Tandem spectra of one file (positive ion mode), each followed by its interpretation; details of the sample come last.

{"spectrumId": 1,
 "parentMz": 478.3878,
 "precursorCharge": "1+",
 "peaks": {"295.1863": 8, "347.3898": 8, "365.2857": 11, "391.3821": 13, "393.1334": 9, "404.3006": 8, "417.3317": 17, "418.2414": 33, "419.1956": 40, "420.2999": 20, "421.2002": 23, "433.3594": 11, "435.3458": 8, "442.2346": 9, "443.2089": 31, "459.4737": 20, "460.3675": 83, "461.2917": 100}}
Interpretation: Ion formula probably C29H52NO4+. Observed at 30.3 min.

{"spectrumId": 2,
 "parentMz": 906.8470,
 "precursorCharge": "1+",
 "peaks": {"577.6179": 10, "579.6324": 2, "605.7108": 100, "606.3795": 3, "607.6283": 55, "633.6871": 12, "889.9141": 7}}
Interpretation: Ion formula probably C57H112NO6+. A better scan would help confirm this. Some main peaks are unassigned, so the spectrum may be mixed. Observed at 29.8 min.

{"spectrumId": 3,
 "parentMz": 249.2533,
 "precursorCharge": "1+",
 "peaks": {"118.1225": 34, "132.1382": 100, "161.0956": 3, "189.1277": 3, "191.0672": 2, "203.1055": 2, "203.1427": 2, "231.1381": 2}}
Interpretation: Small ions: 132.1382 C7H18NO+, 118.1225 C6H16NO+. Formula: undetermined. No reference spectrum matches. Observed at 30.2 min.

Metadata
Acquired on: LTQ Velos ETD
Sample: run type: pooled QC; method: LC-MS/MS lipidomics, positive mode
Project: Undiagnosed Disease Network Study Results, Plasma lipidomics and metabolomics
